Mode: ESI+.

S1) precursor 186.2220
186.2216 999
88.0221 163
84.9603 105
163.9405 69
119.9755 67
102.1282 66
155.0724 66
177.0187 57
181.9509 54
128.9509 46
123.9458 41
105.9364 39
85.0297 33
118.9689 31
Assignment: Composition C12H28N+; not identified further. Possibly formed in the source. Eluted at 6.3 min.

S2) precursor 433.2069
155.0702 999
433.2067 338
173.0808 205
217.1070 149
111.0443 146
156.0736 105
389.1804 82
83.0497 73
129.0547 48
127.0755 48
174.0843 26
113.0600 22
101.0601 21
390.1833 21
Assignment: Tentatively 1,4,7,14,17,20-hexaoxacyclohexacosane-8,13,21,26-tetrone, O=C1CCCCC(=O)OCCOCCOC(=O)CCCCC(=O)OCCOCCO1 (C20H32O10, [M+H]+). Likely class: Carboxylic acids and derivatives. Eluted at 6.2 min.
Candidates for C20H32O10 [M+H]+, with the chance of each: 1,4,7,14,17,20-hexaoxacyclohexacosane-8,13,21,26-tetrone, O=C1CCCCC(=O)OCCOCCOC(=O)CCCCC(=O)OCCOCCO1 67%; other 33%
Peaks: m/z 83.0497 C5H7O+; m/z 111.0443 C6H7O2+; m/z 127.0755 C7H11O2+; m/z 129.0547 C6H9O3+; m/z 155.0702 C8H11O3+; m/z 173.0808 C8H13O4+; m/z 217.1070 C10H17O5+; m/z 389.1804 C18H29O9+ (loss of C2H4O); m/z 433.2067 C20H33O10+ (precursor)

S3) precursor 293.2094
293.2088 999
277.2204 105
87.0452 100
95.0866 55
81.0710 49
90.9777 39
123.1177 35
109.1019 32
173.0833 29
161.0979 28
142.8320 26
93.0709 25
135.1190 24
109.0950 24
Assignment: Tentative composition C16H30NaO3+. Another ion of the same compound would help confirm this. Eluted at 6.2 min.

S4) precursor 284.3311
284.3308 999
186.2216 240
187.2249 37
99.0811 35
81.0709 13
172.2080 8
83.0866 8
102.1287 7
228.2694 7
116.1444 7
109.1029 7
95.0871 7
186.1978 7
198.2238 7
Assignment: Tentative composition C19H42N+. Eluted at 6.3 min.
Peaks: m/z 186.2216 C12H28N+ (loss of C7H14); m/z 284.3308 C19H42N+ (precursor)

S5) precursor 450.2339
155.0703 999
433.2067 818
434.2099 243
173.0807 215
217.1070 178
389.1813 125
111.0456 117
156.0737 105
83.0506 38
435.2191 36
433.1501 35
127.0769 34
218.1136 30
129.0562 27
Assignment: Likely 1,4,7,14,17,20-hexaoxacyclohexacosane-8,13,21,26-tetrone, O=C1CCCCC(=O)OCCOCCOC(=O)CCCCC(=O)OCCOCCO1 (C20H32O10, [M+NH4]+). Likely class: Carboxylic acids and derivatives. Eluted at 6.2 min.
Candidates for C20H32O10 [M+NH4]+, with the chance of each: 1,4,7,14,17,20-hexaoxacyclohexacosane-8,13,21,26-tetrone, O=C1CCCCC(=O)OCCOCCOC(=O)CCCCC(=O)OCCOCCO1 74%; other 26%
Peaks: m/z 111.0456 C6H7O2+; m/z 155.0703 C8H11O3+; m/z 173.0807 C8H13O4+; m/z 217.1070 C10H17O5+; m/z 389.1813 C18H29O9+ (loss of C2H7NO); m/z 433.2067 C20H33O10+ (loss of NH3)

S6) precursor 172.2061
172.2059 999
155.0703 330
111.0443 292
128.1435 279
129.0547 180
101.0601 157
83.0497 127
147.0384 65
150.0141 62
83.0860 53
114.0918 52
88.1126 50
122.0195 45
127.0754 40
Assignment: Tentative composition C11H26N+. The call may need more than this one scan. Eluted at 6.2 min.

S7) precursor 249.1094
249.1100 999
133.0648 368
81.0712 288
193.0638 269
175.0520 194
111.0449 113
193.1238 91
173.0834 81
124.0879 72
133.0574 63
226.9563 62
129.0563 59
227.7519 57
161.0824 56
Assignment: Tentative composition C12H18NaO4+. This scan alone may not settle the call. Eluted at 6.2 min.
Peaks: m/z 81.0712 C6H9+ (loss of C6H9NaO4); m/z 111.0449 C6H7O2+ (loss of C6H11NaO2); m/z 129.0563 C6H9O3+ (loss of C6H9NaO); m/z 133.0648 C9H9O+ (loss of C3H9NaO3); m/z 161.0824 C7H13O4+ (loss of C5H5Na); m/z 249.1100 C12H18NaO4+ (precursor)

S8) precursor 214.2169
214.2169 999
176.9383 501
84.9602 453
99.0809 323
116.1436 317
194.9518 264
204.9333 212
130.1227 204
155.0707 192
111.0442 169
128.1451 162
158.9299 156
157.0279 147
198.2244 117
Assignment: Likely formula C13H27NO ([M+H]+, ion C13H28NO+). Eluted at 6.3 min.

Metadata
Organism or sample type: Homo sapiens
Instrument: Q Exactive
Preparation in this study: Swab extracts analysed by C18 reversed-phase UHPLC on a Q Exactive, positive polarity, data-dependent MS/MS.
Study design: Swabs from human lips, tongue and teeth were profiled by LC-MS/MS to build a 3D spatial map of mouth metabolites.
Material: mouth swab
Method: C18 RP-UHPLC, Q Exactive, positive mode
Project: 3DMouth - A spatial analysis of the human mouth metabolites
Tags: Human, Swab, Mouth, Teeth
